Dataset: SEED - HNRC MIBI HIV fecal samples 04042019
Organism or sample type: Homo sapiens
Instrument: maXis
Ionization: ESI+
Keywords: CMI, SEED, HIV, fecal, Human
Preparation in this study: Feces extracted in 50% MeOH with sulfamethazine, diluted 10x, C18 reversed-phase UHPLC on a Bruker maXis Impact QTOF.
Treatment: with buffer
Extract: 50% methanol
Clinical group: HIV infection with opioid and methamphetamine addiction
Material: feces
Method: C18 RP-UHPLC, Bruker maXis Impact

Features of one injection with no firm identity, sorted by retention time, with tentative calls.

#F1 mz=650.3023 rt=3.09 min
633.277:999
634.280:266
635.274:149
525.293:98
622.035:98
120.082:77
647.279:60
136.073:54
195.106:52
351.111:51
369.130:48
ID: Mass differences fit NH3 to 633.277. Fragments with one fitting formula: 120.082 C8H10N+. No confident formula. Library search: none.

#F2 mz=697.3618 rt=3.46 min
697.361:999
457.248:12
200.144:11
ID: Likely formula C30H58O16 ([M+Na]+, ion C30H58NaO16+). This ion alone may not settle the call.
Annotated peaks: 697.361 = precursor; 457.248 = C21H38NaO9+

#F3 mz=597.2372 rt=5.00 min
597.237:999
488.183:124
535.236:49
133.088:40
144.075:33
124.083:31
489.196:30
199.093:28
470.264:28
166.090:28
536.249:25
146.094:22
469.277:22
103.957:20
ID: Likely para-Hydroxyatorvastatin, CC(C)c1c(C(=O)Nc2ccc(O)cc2)c(-c2ccccc2)c(-c2ccc(F)cc2)n1CCC(O)CC(O)CC(=O)O (C33H35FN2O6, [M+Na]+). Class: Pyrroles. This ion alone may not settle the call.
Annotated peaks: 597.237 = precursor; 488.183 = C30H27NNaO4+; 166.090 = C6H13FNO3+; 146.094 = C8H13NNa+

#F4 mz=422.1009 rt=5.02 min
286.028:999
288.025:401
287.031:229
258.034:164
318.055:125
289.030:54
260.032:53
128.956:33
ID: Likely O-Des[2-aminoethyl]-O-carboxymethyl dehydroamlodipine, CCOC(=O)c1c(COCC(=O)O)nc(C)c(C(=O)OC)c1-c1ccccc1Cl (C20H20ClNO7, [M+H]+). Class: Benzene and substituted derivatives.
Candidates for C20H20ClNO7 [M+H]+, with the chance of each: O-Des[2-aminoethyl]-O-carboxymethyl dehydroamlodipine, CCOC(=O)c1c(COCC(=O)O)nc(C)c(C(=O)OC)c1-c1ccccc1Cl (0.88); other (0.12)
Annotated peaks: 318.055 = C16H13ClNO4+; 286.028 = C15H9ClNO3+; 260.032 = C10H11ClNO5+; 258.034 = C14H9ClNO2+

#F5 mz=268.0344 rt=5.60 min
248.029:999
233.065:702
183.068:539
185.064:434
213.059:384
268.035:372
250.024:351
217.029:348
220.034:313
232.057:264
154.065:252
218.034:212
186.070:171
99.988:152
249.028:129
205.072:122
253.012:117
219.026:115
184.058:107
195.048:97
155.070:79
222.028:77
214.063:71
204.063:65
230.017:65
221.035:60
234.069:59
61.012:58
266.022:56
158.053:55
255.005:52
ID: Ion formula probably C13H9ClF2NO+.
Annotated peaks: 268.035 = precursor; 250.024 = C13H7ClF2N+ (H2O lost); 248.029 = C13H8ClFNO+ (HF lost); 232.057 = C13H8F2NO+ (HCl lost); 204.063 = C12H8F2N+ (CHClO lost); 154.065 = C11H8N+

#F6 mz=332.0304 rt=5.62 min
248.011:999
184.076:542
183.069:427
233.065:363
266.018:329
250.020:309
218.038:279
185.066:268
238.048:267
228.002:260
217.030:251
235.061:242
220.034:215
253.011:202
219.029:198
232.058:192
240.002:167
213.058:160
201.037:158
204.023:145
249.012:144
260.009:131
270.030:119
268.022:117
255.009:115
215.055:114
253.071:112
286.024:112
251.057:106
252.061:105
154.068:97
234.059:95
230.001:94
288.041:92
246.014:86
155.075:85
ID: Mass differences fit CH2O2 to 286.024. No confident formula. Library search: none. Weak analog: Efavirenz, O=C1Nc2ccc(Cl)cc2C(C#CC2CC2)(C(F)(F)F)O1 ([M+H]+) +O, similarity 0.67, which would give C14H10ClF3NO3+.

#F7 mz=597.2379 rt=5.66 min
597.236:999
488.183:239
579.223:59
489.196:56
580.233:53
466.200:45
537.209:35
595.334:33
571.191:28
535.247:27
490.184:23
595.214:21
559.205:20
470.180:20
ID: [M+Na]+ of C33H35FN2O6; best candidate, uncertain: ortho-Hydroxyatorvastatin, CC(C)c1c(C(=O)Nc2ccccc2O)c(-c2ccccc2)c(-c2ccc(F)cc2)n1CCC(O)CC(O)CC(=O)O. Class: Pyrroles. This ion alone may not settle the call.

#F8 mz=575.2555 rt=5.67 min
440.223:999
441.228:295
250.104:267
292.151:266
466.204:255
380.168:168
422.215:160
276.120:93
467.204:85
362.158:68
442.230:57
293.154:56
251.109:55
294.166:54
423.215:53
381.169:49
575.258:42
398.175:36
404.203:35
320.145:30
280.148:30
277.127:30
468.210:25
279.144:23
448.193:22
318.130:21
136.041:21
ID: [M+H]+ of C33H35FN2O6; best candidate, uncertain: ortho-Hydroxyatorvastatin, CC(C)c1c(C(=O)Nc2ccccc2O)c(-c2ccccc2)c(-c2ccc(F)cc2)n1CCC(O)CC(O)CC(=O)O. Class: Pyrroles.
Candidates for C33H35FN2O6 [M+H]+, with the chance of each: ortho-Hydroxyatorvastatin, CC(C)c1c(C(=O)Nc2ccccc2O)c(-c2ccccc2)c(-c2ccc(F)cc2)n1CCC(O)CC(O)CC(=O)O (0.57); para-Hydroxyatorvastatin, CC(C)c1c(C(=O)Nc2ccc(O)cc2)c(-c2ccccc2)c(-c2ccc(F)cc2)n1CCC(O)CC(O)CC(=O)O (0.33); CC(C)c1c(C(=O)Nc2cccc(O)c2)c(-c2ccccc2)c(-c2ccc(F)cc2)n1CCC(O)CC(O)CC(=O)O (0.06); other (0.04)
Annotated peaks: 575.258 = precursor; 294.166 = C20H21FN+; 292.151 = C20H19FN+; 276.120 = C19H15FN+; 250.104 = C17H13FN+

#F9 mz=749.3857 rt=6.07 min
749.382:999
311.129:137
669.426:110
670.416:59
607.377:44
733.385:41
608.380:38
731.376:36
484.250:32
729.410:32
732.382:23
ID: Mass differences fit H2O to 731.376. Tentative formulas, best first: C43H58O9P+ (score 0.17, explains 92%). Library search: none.

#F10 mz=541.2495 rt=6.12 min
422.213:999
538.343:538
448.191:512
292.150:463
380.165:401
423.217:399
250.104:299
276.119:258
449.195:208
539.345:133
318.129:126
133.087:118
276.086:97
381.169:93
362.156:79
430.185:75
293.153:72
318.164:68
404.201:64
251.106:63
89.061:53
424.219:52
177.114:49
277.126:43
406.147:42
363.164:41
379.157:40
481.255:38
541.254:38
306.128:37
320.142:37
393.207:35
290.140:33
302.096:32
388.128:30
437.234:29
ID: Likely atorvastatin lactone, CC(C)c1c(C(=O)Nc2ccccc2)c(-c2ccccc2)c(-c2ccc(F)cc2)n1CCC1CC(O)CC(=O)O1 (C33H33FN2O4, [M+H]+). Class: Pyrroles. A better scan would help confirm this.
Candidates for C33H33FN2O4 [M+H]+, with the chance of each: atorvastatin lactone, CC(C)c1c(C(=O)Nc2ccccc2)c(-c2ccccc2)c(-c2ccc(F)cc2)n1CCC1CC(O)CC(=O)O1 (0.71); CC(C)c1c(C(=O)Nc2ccccc2)c(-c2ccccc2)c(-c2ccc(F)cc2)n1CCC(O)CC=CC(=O)O (0.08); other (0.21)
Annotated peaks: 541.254 = precursor; 292.150 = C20H19FN+; 276.119 = C19H15FN+; 276.086 = C18H11FNO+; 250.104 = C17H13FN+

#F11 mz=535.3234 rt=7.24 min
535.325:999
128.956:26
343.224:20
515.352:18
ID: Ion formula probably C28H48NaO8+. A better scan would help confirm this.

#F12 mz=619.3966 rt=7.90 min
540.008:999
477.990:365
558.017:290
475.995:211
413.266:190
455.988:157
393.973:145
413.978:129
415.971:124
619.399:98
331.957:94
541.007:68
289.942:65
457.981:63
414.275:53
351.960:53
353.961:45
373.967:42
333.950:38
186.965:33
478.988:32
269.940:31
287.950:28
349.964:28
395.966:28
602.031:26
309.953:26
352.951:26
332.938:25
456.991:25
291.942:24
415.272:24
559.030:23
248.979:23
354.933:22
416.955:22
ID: Ion formula probably C37H56NaO6+. A better scan would help confirm this. Much of the strong signal is not assigned to this ion.

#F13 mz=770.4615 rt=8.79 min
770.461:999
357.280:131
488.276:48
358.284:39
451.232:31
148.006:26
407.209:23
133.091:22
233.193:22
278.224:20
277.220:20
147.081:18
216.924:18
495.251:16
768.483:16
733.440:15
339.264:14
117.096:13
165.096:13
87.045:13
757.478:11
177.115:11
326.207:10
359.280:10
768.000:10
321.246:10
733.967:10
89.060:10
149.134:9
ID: Fragments with one fitting formula: 149.134 C11H17+, 89.060 C4H9O2+, 87.045 C4H7O2+. No confident formula. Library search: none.

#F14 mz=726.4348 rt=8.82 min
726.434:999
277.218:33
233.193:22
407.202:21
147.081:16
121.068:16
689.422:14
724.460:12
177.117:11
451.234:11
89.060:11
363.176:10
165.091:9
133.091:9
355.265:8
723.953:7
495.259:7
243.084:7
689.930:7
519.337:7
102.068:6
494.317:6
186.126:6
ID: Fragments with one fitting formula: 89.060 C4H9O2+. Possible markers: 89.060 (polyethylene glycol unit). Tentative formulas, best first: C38H65NO10P+ (score 0.14, explains 87%). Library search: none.

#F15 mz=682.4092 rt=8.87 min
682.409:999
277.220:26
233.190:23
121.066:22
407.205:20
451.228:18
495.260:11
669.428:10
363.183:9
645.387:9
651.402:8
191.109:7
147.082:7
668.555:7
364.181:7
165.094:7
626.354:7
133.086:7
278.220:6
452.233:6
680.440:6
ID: Mass differences fit C4H8 to 626.354. Tentative formulas, best first: C36H61NO9P+ (score 0.13, explains 87%). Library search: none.

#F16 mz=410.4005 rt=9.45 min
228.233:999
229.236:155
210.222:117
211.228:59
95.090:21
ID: Ion formula C26H52NO2+; adduct and structure open. A better scan would help confirm this.
Annotated peaks: 228.233 = C14H30NO+; 210.222 = C14H28N+
